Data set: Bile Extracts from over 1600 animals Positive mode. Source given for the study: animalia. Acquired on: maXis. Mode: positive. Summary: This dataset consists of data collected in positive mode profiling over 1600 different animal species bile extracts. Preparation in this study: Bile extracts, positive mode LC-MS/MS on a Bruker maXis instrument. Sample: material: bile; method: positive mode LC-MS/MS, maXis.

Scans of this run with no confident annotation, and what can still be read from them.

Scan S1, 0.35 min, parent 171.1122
major, >33%	109.0760 [C6H9N2+]
moderate, 8-33%	95.0452	95.0616	96.0686	97.0639 [C6H9O+]	99.0384	110.0886	114.0657	123.0898 [C7H11N2+]	124.0997	136.0536	153.0947
minor, <8%	108.0485	111.0470	113.0227	122.0706	127.0569	135.0693	137.0749	153.0676	171.1082
Ion C8H15N2O2+, likely [M+H]+ of C8H14N2O2; structure open. (p = 0.76)

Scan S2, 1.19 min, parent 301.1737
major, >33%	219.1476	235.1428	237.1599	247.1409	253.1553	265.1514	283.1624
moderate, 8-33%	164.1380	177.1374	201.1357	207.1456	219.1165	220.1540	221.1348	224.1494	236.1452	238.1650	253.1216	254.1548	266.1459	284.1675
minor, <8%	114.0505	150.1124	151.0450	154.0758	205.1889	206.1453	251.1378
Precursor loses H2O to 283.1624, 2 H2O to 265.1514, 3 H2O to 247.1409. Tentative formulas, best first: C14H25N2O5+, score 0.81. Top candidate: [M+H]+ of C14H24N2O5. If C14H25N2O5+: peaks explained: 283.1624 C14H23N2O4+, 265.1514 C14H21N2O3+, 253.1553 C13H21N2O3+, 251.1378 C13H19N2O3+, 247.1409 C14H19N2O2+, 237.1599 C13H21N2O2+, 235.1428 C13H19N2O2+, 224.1494 C9H22NO5+, 221.1348 C10H21O5+, 220.1540 C10H22NO4+, 219.1476 C13H19N2O+, 201.1357 C13H17N2+, 177.1374 C11H17N2+, 150.1124 C6H16NO3+. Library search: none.

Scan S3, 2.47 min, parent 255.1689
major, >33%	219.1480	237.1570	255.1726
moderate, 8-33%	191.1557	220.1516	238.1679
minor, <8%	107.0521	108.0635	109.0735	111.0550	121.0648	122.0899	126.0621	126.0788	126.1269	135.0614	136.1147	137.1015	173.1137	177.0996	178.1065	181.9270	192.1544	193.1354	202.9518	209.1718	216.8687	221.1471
Precursor loses H2O to 237.1570, 2 H2O to 219.1480. Tentative formulas, best first: C13H23N2O3+, score 0.88. Top candidate: [M+H]+ of C13H22N2O3. If C13H23N2O3+: fragment formulas: 237.1570 C13H21N2O2+, 219.1480 C13H19N2O+, 108.0635 C3H10NO3+. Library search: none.

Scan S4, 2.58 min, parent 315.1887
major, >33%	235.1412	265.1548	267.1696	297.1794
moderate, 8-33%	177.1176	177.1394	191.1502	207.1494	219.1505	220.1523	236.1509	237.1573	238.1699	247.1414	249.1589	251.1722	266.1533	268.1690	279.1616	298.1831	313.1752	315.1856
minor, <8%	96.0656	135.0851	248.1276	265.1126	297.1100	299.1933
Precursor loses CH2O2 + H2O to 251.1722. Tentative formulas, best first: C15H27N2O5+, score 0.52. Top candidate: [M+H]+ of C15H26N2O5. If C15H27N2O5+: peaks explained: 297.1794 C15H25N2O4+, 267.1696 C14H23N2O3+, 265.1548 C14H21N2O3+, 251.1722 C14H23N2O2+, 249.1589 C14H21N2O2+, 248.1276 C14H18NO3+, 247.1414 C14H19N2O2+, 237.1573 C13H21N2O2+, 235.1412 C13H19N2O2+, 207.1494 C12H19N2O+. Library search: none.

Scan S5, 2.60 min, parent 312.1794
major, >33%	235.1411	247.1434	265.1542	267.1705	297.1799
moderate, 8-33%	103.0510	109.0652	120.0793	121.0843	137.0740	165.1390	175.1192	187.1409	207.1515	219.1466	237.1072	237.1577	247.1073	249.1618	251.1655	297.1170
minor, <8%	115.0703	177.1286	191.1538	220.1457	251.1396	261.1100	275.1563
Small ions: 165.1390 C10H17N2+, 121.0843 C5H13O3+, 109.0652 C7H9O+. No confident formula. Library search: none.

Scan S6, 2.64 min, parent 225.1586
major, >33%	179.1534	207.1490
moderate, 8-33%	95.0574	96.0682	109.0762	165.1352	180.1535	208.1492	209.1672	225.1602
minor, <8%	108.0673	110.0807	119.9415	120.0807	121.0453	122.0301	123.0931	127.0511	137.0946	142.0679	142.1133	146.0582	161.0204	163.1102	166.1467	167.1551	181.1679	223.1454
Precursor loses CH2O2 to 179.1534. Tentative formulas, best first: C12H21N2O2+, score 0.95. Top candidate: [M+H]+ of C12H20N2O2. If C12H21N2O2+: peaks explained: 207.1490 C12H19N2O+, 179.1534 C11H19N2+, 163.1102 C11H15O+, 109.0762 C6H9N2+. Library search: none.

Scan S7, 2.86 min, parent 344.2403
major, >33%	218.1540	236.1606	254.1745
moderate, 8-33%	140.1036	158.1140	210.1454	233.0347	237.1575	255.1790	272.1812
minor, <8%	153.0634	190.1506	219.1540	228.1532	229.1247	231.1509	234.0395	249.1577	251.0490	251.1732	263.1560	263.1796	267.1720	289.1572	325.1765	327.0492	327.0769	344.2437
Tentative formulas, best first: C18H34NO5+, score 0.63. Top candidate: [M+H]+ of C18H33NO5. If C18H34NO5+: peaks explained: 272.1812 C14H26NO4+, 254.1745 C14H24NO3+, 210.1454 C12H20NO2+. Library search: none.

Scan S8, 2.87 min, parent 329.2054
major, >33%	219.1481 [C13H19N2O+]	251.1708	311.1967 [C16H27N2O4+]	329.2051 [precursor]
moderate, 8-33%	152.0654	153.0605	177.1395	233.0343	233.1621 [C14H21N2O+]	237.1653	249.1566 [C14H21N2O2+]	251.0477	261.1595 [C15H21N2O2+]	262.1622	267.1635	279.1716	281.1858 [C15H25N2O3+]	293.1512	293.1862 [C16H25N2O3+]	327.0787	327.1927	327.2164
minor, <8%	137.0622	205.1362	220.1524	236.1434	252.1502	271.0429
Ion formula probably C16H29N2O5+. Another ion of the same compound would help confirm this. (p = 0.61)

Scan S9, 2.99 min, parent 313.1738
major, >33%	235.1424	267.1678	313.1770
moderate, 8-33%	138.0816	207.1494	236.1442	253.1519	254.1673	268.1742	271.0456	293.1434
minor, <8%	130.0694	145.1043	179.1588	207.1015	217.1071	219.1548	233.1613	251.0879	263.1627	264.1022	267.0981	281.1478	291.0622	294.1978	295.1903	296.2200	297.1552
Precursor loses CH2O2 to 267.1678, C2H4O2 to 253.1519. Tentative formulas, best first: C15H25N2O5+, score 0.55. Top candidate: [M+H]+ of C15H24N2O5. If C15H25N2O5+: fragments: 281.1478 C14H21N2O4+, 267.1678 C14H23N2O3+, 253.1519 C13H21N2O3+, 235.1424 C13H19N2O2+, 233.1613 C14H21N2O+, 217.1071 C10H17O5+, 207.1494 C12H19N2O+, 207.1015 C12H15O3+. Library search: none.

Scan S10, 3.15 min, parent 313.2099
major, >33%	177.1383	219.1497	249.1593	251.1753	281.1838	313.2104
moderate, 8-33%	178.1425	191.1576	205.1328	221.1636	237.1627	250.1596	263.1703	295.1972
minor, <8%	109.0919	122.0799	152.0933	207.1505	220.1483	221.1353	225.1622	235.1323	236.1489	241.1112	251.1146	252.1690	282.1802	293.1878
Precursor loses CH4O to 281.1838. Tentative formulas, best first: C16H29N2O4+, score 0.56. Top candidate: [M+H]+ of C16H28N2O4. If C16H29N2O4+: fragments: 295.1972 C16H27N2O3+, 281.1838 C15H25N2O3+, 251.1753 C14H23N2O2+, 249.1593 C14H21N2O2+, 235.1323 C14H19O3+, 221.1636 C13H21N2O+, 219.1497 C13H19N2O+, 177.1383 C11H17N2+, 122.0799 C4H12NO3+. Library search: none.

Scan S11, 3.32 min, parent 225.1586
major, >33%	193.1339 [C11H17N2O+]
moderate, 8-33%	95.0589 [C5H7N2+]	136.0827	137.1089	165.1392	175.0918	194.1397	207.1851
minor, <8%	100.1102 [C6H14N+]	134.0690	138.1296	167.0859	181.1320 [C10H17N2O+]	194.1246	194.9589	205.1293	208.0976
Ion formula probably C12H21N2O2+. Another ion of the same compound would help confirm this. (p = 0.59)

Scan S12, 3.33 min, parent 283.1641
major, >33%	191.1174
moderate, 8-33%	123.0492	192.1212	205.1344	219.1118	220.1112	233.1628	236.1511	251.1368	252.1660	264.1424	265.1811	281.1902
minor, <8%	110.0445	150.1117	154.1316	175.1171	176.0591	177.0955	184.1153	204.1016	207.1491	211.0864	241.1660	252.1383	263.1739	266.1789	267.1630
Precursor loses CH4O to 251.1368. Tentative formulas, best first: C14H23N2O4+, score 0.26. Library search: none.

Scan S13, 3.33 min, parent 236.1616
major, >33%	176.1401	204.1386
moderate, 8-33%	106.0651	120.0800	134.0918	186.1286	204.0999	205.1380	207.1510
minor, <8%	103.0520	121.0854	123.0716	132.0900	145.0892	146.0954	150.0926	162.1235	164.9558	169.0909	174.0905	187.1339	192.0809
Precursor loses C2H4O2 to 176.1401. Small ions: 120.0800 C8H10N+. No confident formula. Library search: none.

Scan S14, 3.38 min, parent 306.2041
major, >33%	288.1930 [C18H26NO2+]	306.2037
moderate, 8-33%	270.1858 [C18H24NO+]	289.1926
minor, <8%	119.0560	120.0808	126.0190 [C5H4NO3+]	129.0601	134.0962	146.0972	158.0764	159.0953	160.1153	163.0998	177.1131	180.0710	242.1211	242.1896 [C17H24N+]	260.1997 [C17H26NO+]	270.1248	271.1877	272.2070	276.1672	288.1292	290.1861	290.2138	304.1694	304.2010
Ion C18H28NO3+, likely [M+H]+ of C18H27NO3; structure open. (p = 0.79)

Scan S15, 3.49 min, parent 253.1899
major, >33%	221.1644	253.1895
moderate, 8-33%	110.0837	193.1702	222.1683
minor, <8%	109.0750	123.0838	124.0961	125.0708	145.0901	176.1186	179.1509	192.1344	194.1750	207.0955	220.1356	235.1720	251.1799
Precursor loses CH4O to 221.1644. Tentative formulas, best first: C14H25N2O2+, score 0.52. If C14H25N2O2+: main product ions: 221.1644 C13H21N2O+, 193.1702 C12H21N2+, 109.0750 C6H9N2+. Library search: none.

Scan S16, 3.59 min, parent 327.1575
major, >33%	137.0587 [C8H9O2+]
moderate, 8-33%	105.0677 [C8H9+]	131.0478 [C9H7O+]	133.0666	135.0776	153.0677 [C12H9+]	163.0734 [C10H11O2+]	175.0754 [C11H11O2+]	233.0431
minor, <8%	107.0419	122.0328	138.0617	145.0632 [C10H9O+]	151.0774	152.0606	157.0652	161.0980	189.0907 [C12H13O2+]	203.0928	220.0870	228.0849	233.1631	235.1124 [C17H15O+]	237.1615 [C18H21+]	245.0948 [C18H13O+]	251.0442	295.1219	325.1918
The ion is C20H23O4+. (p = 1.00).
Possible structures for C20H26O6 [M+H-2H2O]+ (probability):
Secoisolariciresinol, COc1cc(CC(CO)C(CO)Cc2ccc(O)c(OC)c2)ccc1O: 0.30
none of these: 0.70

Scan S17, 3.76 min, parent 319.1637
major, >33%	148.0748 [C9H10NO+]	166.0849 [C9H12NO2+]	194.0801 [C10H12NO3+]
moderate, 8-33%	120.0801 [C8H10N+]	134.0618	149.0696 [C8H9N2O+]	167.0890	176.0682 [C10H10NO2+]	195.0828	229.1207 [C15H17O2+]	229.1373	257.1305	301.1888	302.2137
minor, <8%	106.0584	107.0672	124.0685	135.0610	136.0778	161.1349	166.0441	177.0764	243.1080	258.1295	270.1877	271.1568	288.1826	317.1917
Ion C17H23N2O4+, likely [M+H]+ of C17H22N2O4; structure open. This scan alone may not settle the call. (p = 0.82)

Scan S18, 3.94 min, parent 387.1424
major, >33%	137.0585 [C8H9O2+]	201.0518 [C12H9O3+]	233.0808 [C13H13O4+]
moderate, 8-33%	119.0471 [C8H7O+]	145.0645 [C10H9O+]	146.0697	147.0410	149.0607	161.0587 [C10H9O2+]	162.0639	173.0605	187.0434	191.0658	203.0627	205.0723	207.0659	218.0308	218.0583	221.0792 [C12H13O4+]	233.0488	234.0695	237.0909 [C16H13O2+]	250.0691	265.0833 [C17H13O3+]	277.0870	292.0602	293.0779 [C18H13O4+]	325.1076 [C19H17O5+]
Ion C21H23O7+, likely [M+H]+ of C21H22O7; structure open. (p = 0.70)

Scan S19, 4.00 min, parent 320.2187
major, >33%	288.1937 [C18H26NO2+]	302.2094 [C19H28NO2+]	320.2220 [precursor]
moderate, 8-33%	130.0558	131.0689 [C6H11O3+]	134.0907	145.0892	146.0936	158.0949 [C11H12N+]	159.1022	160.1093	162.0907 [C10H12NO+]	163.0971	242.1852	270.1831 [C18H24NO+]	271.1902	289.1966	303.2171
minor, <8%	121.0812	132.0785 [C9H10N+]	136.0812	148.1018	161.0969	190.0941	260.1998 [C17H26NO+]	261.1960	289.1400	305.2185
Ion formula probably C19H30NO3+. This scan alone may not settle the call. (p = 0.78).
Possible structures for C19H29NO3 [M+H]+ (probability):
Dihydrotetrabenazine, COc1cc2c(cc1OC)C1CC(O)C(CC(C)C)CN1CC2: 0.08
Penicolinate E, COC(=O)c1ccc(CCCCCCCCCCC(C)=O)cn1: 0.04
none of these: 0.88
